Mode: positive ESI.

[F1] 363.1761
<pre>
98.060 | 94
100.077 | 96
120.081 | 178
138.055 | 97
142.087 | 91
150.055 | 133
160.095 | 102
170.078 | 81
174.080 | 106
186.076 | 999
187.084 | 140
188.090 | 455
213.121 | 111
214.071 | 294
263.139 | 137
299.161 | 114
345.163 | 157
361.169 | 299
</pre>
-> Neutral losses: H2O to 345.163, CH2O2 + H2O to 299.161, C8H13NO5 to 160.095. Ranked ion formulas (unconfirmed): C15H27N2O8+ (82% of fragment height). Top candidate: [M+H]+ of C15H26N2O8. Assuming C15H27N2O8+: assigned ions: 345.163 C15H25N2O7+, 299.161 C14H23N2O5+, 263.139 C14H19N2O3+, 214.071 C9H12NO5+, 188.090 C8H14NO4+, 186.076 C8H12NO4+, 160.095 C7H14NO3+, 150.055 C8H8NO2+, 142.087 C7H12NO2+, 138.055 C7H8NO2+, 120.081 C8H10N+, 98.060 C5H8NO+. RT = 2.3 min

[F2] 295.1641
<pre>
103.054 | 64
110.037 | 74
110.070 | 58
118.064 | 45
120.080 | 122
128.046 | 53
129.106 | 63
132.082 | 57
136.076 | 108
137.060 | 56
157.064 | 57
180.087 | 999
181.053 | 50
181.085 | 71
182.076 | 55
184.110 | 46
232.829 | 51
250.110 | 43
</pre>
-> Best ion formula, uncertain: C15H23N2O4+. A better scan would help confirm this. Some main peaks are unassigned, so the spectrum may be mixed. RT = 1.0 min

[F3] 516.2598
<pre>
196.112 | 40 <C14H14N+>
197.119 | 172
210.127 | 109 <C15H16N+>
211.097 | 81 <C11H15O4+>
211.133 | 999 <C12H19O3+>
212.099 | 23
212.136 | 176
516.257 | 23 <precursor>
</pre>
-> Best ion formula, uncertain: C28H38NO8+. A better scan would help confirm this. RT = 4.3 min

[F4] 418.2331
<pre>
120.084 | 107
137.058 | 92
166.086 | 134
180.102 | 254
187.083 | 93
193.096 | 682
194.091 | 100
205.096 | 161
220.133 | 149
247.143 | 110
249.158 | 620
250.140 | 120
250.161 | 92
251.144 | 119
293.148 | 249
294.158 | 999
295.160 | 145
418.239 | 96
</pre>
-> Ranked ion formulas (unconfirmed): C20H37NO6P+ (92% of fragment height); C22H32N3O5+ (88% of fragment height). RT = 3.6 min

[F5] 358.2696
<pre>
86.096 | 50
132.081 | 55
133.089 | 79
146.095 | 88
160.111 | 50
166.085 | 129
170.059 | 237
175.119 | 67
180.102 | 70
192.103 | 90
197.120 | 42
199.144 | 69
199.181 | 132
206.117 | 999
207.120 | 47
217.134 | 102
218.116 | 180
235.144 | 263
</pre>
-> Best ion formula, uncertain: C18H36N3O4+. Some main peaks are unassigned, so the spectrum may be mixed. RT = 3.5 min

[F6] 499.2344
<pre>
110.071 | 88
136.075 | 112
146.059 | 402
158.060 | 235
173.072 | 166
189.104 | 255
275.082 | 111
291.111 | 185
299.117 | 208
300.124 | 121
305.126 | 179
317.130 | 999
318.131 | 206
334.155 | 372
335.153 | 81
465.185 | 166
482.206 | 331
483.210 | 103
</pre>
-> Neutral losses: NH3 to 482.206. Ranked ion formulas (unconfirmed): C26H35N4O4S+ (95% of fragment height). RT = 2.8 min

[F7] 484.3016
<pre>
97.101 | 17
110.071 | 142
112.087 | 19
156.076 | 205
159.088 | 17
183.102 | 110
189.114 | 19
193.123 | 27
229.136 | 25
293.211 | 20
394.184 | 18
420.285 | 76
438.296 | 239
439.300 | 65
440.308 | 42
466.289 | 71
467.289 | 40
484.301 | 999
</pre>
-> Neutral losses: H2O to 466.289, CH2O2 to 438.296, CH2O2 + H2O to 420.285. Small ions: 97.101 C7H13+. Ranked ion formulas (unconfirmed): C24H42N3O7+ (86% of fragment height). RT = 3.8 min

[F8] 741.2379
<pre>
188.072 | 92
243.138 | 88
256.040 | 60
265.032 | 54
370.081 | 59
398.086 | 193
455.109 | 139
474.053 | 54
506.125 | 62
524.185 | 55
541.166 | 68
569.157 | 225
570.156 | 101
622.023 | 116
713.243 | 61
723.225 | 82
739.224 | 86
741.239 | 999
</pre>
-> Neutral losses: H2O to 723.225, CO to 713.243. Ranked ion formulas (unconfirmed): C38H37N4O12+ (94% of fragment height). RT = 2.3 min

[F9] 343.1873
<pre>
113.072 | 64
130.065 | 818 <C9H8N+>
131.068 | 56
132.082 | 98 <C9H10N+>
153.066 | 367 <C7H9N2O2+>
155.081 | 885 <C7H11N2O2+>
156.085 | 125
159.091 | 94 <C10H11N2+>
170.060 | 304 <C11H8NO+>
171.061 | 56
197.100 | 59
212.105 | 52 <C14H14NO+>
239.114 | 52
256.145 | 51 <C15H18N3O+>
284.138 | 999 <C16H18N3O2+>
285.140 | 189
326.163 | 130 <C17H20N5O2+>
343.186 | 348 <precursor>
</pre>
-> Tentatively NC(N)=NCCCC1NC(=O)C(Cc2c[nH]c3ccccc23)NC1=O or a related isomer (C17H22N6O2, [M+H]+). RT = 1.0 min.
Possible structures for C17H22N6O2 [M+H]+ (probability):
  NC(N)=NCCCC1NC(=O)C(Cc2c[nH]c3ccccc23)NC1=O, p=53%
  none of these, p=47%

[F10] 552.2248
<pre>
181.087 | 38
183.100 | 31
196.109 | 39
197.118 | 160 <C11H17O3+>
262.052 | 148
263.058 | 999 <C6H15O11+>
264.063 | 145
265.059 | 31
</pre>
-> Best ion formula, uncertain: C23H38NO14+. A better scan would help confirm this. RT = 4.1 min

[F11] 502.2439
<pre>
196.112 | 102 <C14H14N+>
197.118 | 999 <C11H17O3+>
198.121 | 126
</pre>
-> Best ion formula, uncertain: C27H36NO8+. A better scan would help confirm this. RT = 4.1 min

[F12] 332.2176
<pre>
98.093 | 121
105.032 | 290 <C7H5O+>
110.074 | 142
128.107 | 623 <C7H14NO+>
130.064 | 242 <C9H8N+>
143.075 | 266
144.080 | 364 <C10H10N+>
149.060 | 711 <C9H9O2+>
156.080 | 144 <C11H10N+>
158.097 | 678 <C11H12N+>
159.101 | 201
160.104 | 143
168.080 | 196 <C12H10N+>
170.062 | 141
173.127 | 999 <C8H17N2O2+>
196.076 | 118
235.119 | 208
245.109 | 130
</pre>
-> Best ion formula, uncertain: C15H30N3O5+. A better scan would help confirm this. RT = 3.0 min

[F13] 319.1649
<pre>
106.066 | 80 <C7H8N+>
107.072 | 45
120.082 | 51 <C8H10N+>
124.075 | 90 <C7H10NO+>
132.080 | 57 <C9H10N+>
134.061 | 205 <C8H8NO+>
135.066 | 56
136.075 | 29
148.075 | 999 <C9H10NO+>
149.081 | 146
166.086 | 511 <C9H12NO2+>
167.089 | 63
176.069 | 157 <C10H10NO2+>
177.075 | 24
194.081 | 546 <C10H12NO3+>
195.084 | 82
197.119 | 143
259.143 | 36
</pre>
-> C17H23N2O4+; most likely C17H22N2O4 as [M+H]+. No structure assigned. RT = 3.9 min

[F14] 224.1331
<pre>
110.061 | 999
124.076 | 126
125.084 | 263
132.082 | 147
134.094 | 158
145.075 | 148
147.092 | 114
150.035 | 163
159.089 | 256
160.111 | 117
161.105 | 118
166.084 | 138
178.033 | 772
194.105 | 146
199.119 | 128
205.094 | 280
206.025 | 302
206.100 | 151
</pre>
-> No confident match or formula. RT = 3.0 min

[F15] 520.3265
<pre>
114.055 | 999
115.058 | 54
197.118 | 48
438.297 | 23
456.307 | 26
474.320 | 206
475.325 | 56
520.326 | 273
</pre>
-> Neutral losses: CH2O2 to 474.320. Small ions: 114.055 C5H8NO2+. RT = 4.0 min

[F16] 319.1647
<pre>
106.066 | 136 <C7H8N+>
120.081 | 39
124.075 | 48 <C7H10NO+>
132.082 | 46 <C9H10N+>
134.060 | 215 <C8H8NO+>
135.067 | 132
136.075 | 47 <C8H10NO+>
148.076 | 999 <C9H10NO+>
149.081 | 139
150.082 | 32
166.086 | 642 <C9H12NO2+>
167.091 | 75
176.071 | 189 <C10H10NO2+>
177.076 | 47
194.080 | 640 <C10H12NO3+>
195.085 | 94
197.118 | 37
259.142 | 55 <C15H19N2O2+>
</pre>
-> C17H23N2O4+; most likely C17H22N2O4 as [M+H]+. No structure assigned. RT = 3.8 min

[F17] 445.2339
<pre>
114.091 | 54 <C6H12NO+>
120.084 | 55
128.067 | 43
137.060 | 576 <C8H9O2+>
138.060 | 100
152.054 | 66 <C4H10NO5+>
179.070 | 156 <C10H11O3+>
180.048 | 154
180.105 | 68
183.105 | 97
198.057 | 98
206.117 | 131 <C12H16NO2+>
250.143 | 999 <C14H20NO3+>
251.149 | 140
267.170 | 477 <C14H23N2O3+>
268.173 | 68
318.149 | 56 <C21H20NO2+>
319.170 | 43 <C22H23O2+>
</pre>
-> [M+H]+ of C24H32N2O6; best candidate, uncertain: JBIR-94, COc1cc(CCC(=O)NCCCCNC(=O)CCc2ccc(O)c(OC)c2)ccc1O. Likely class: Phenols. RT = 3.7 min.
Possible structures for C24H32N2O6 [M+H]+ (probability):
  JBIR-94, COc1cc(CCC(=O)NCCCCNC(=O)CCc2ccc(O)c(OC)c2)ccc1O, p=57%
  COc1ccc(CCC(=O)NCCCCNC(=O)CCc2ccc(OC)c(O)c2)cc1O (in silico), p=3%
  none of these, p=40%

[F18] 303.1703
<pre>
79.052 | 118
96.079 | 134 <C6H10N+>
111.094 | 104
120.084 | 247
121.088 | 140
124.076 | 193 <C7H10NO+>
130.069 | 117
131.085 | 122 <C10H11+>
136.108 | 130
138.093 | 244 <C8H12NO+>
141.066 | 105 <C6H9N2O2+>
143.082 | 107 <C6H11N2O2+>
159.091 | 147 <C10H11N2+>
162.095 | 104
180.101 | 999 <C10H14NO2+>
181.103 | 181
183.103 | 313 <C10H15O3+>
184.116 | 111
</pre>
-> Best ion formula, uncertain: C17H23N2O3+. RT = 3.2 min

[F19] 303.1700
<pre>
110.072 | 90
120.080 | 132 <C8H10N+>
121.087 | 99
124.075 | 175 <C7H10NO+>
130.066 | 182 <C9H8N+>
132.081 | 211 <C9H10N+>
133.087 | 92
138.089 | 130
142.064 | 89 <C10H8N+>
143.071 | 101 <C7H11O3+>
144.080 | 110 <C10H10N+>
152.106 | 67 <C9H14NO+>
159.090 | 427 <C10H11N2+>
160.095 | 72
170.062 | 141
180.101 | 999 <C10H14NO2+>
181.106 | 104
183.099 | 107 <C10H15O3+>
</pre>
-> C17H23N2O3+; most likely C17H22N2O3 as [M+H]+. No structure assigned. A better scan would help confirm this. RT = 3.3 min

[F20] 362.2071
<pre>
100.078 | 71
103.055 | 58 <C8H7+>
116.071 | 216 <C5H10NO2+>
120.081 | 999 <C8H10N+>
121.083 | 64
131.049 | 91 <C9H7O+>
187.089 | 28
201.138 | 288 <C13H17N2+>
202.123 | 125 <C13H16NO+>
203.128 | 35
204.100 | 36
219.151 | 30
229.135 | 29
230.117 | 143 <C14H16NO2+>
247.143 | 438 <C14H19N2O2+>
248.146 | 57
263.139 | 58 <C14H19N2O3+>
345.184 | 35
</pre>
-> Tentatively Val-Phe-Pro, CC(C)C(N)C(=O)NC(Cc1ccccc1)C(=O)N1CCCC1C(=O)O or a related isomer (C19H27N3O4, [M+H]+). Likely class: Carboxylic acids and derivatives. RT = 2.9 min.
Possible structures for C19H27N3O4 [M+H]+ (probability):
  Val-Phe-Pro, CC(C)C(N)C(=O)NC(Cc1ccccc1)C(=O)N1CCCC1C(=O)O, p=7%
  Phe-Val-Pro, CC(C)C(NC(=O)C(N)Cc1ccccc1)C(=O)N1CCCC1C(=O)O, p=5%
  none of these, p=88%

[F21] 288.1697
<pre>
84.087 | 72
120.083 | 98
128.060 | 136
129.069 | 419 <C10H9+>
144.079 | 183
156.080 | 999 <C11H10N+>
157.088 | 74
167.072 | 78
168.081 | 359 <C12H10N+>
169.080 | 52
170.080 | 65
183.091 | 676 <C12H11N2+>
183.135 | 52
184.094 | 324
185.109 | 101 <C12H13N2+>
194.058 | 102
229.099 | 521 <C13H13N2O2+>
230.102 | 75
</pre>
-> Best ion formula, uncertain: C16H22N3O2+. RT = 2.0 min

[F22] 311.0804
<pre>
92.051 | 76 <C6H6N+ (*c1ccc(N)cc1)>
108.045 | 488 <C6H6NO+>
109.048 | 26
127.050 | 64 <C5H7N2O2+>
141.053 | 70
154.061 | 124 <C6H8N3O2+ (*Nc1cc(OC)nc(OC)n1)>
155.068 | 84
156.011 | 309 <C6H6NO2S+ (*S(=O)(=O)c1ccc(N)cc1)>
156.076 | 999 <C6H10N3O2+ (*Nc1cc(OC)nc(OC)n1)>
157.080 | 100
173.059 | 160
197.117 | 31
211.133 | 29
218.022 | 87 <C6H8N3O4S+ (*S(=O)(=O)Nc1cc(OC)nc(OC)n1)>
230.081 | 73
245.103 | 184 <C12H13N4O2+>
246.106 | 20
311.080 | 189 <precursor>
</pre>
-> Likely Sulfadimethoxine, COc1cc(NS(=O)(=O)c2ccc(N)cc2)nc(OC)n1 (C12H14N4O4S, [M+H]+). RT = 3.8 min.
Possible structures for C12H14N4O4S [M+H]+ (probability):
  Sulfadimethoxine, COc1cc(NS(=O)(=O)c2ccc(N)cc2)nc(OC)n1, p=78%
  sulphamoprine, COc1cc(OC)nc(NS(=O)(=O)c2ccc(N)cc2)n1, p=9%
  Sulfadoxine, COc1ncnc(NS(=O)(=O)c2ccc(N)cc2)c1OC, p=5%
  none of these, p=8%

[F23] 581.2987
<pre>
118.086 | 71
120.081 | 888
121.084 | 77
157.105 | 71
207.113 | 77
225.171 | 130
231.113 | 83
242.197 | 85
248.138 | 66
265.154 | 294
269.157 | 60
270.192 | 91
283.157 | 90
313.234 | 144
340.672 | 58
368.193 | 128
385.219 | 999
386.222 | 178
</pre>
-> Small ions: 120.081 C8H10N+, 118.086 C5H12NO2+. RT = 3.3 min

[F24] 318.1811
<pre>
82.068 | 72
86.099 | 103
110.069 | 102
115.059 | 76
120.081 | 77 <C8H10N+>
132.083 | 124
143.072 | 104
144.081 | 190 <C10H10N+>
146.061 | 497
147.059 | 117
157.135 | 77
178.065 | 92
188.070 | 999 <C11H10NO2+>
189.074 | 120
233.032 | 79
243.107 | 88
258.063 | 77
302.146 | 86
</pre>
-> C17H24N3O3+; most likely C17H23N3O3 as [M+H]+. No structure assigned. RT = 2.9 min

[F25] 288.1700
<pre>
110.070 | 63 <C5H8N3+>
126.054 | 57 <C6H8NO2+>
129.069 | 165 <C10H9+>
141.066 | 58 <C6H9N2O2+>
144.079 | 75 <C10H10N+>
146.095 | 77 <C10H12N+>
156.080 | 999 <C11H10N+>
157.081 | 116
167.066 | 70
168.080 | 347 <C12H10N+>
169.075 | 288 <C11H9N2+>
170.095 | 208 <C12H12N+>
180.081 | 67 <C13H10N+>
182.094 | 63
183.091 | 715 <C12H11N2+>
184.091 | 68
229.096 | 181 <C13H13N2O2+>
247.096 | 59
</pre>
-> Best ion formula, uncertain: C16H22N3O2+. RT = 2.6 min

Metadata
Source: Mus musculus
Acquired on: impact
Study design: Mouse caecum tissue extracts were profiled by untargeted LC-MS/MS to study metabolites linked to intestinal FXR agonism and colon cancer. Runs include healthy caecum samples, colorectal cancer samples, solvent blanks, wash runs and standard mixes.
This injection: method: C18 RP-UHPLC, Bruker Maxis Impact, positive ESI; extract: methanol-water (1:1); material: caecum tissue; health: healthy
Title: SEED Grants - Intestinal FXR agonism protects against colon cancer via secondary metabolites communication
Tags: SEED Grants, Mouse, GNPS, Metabolomics
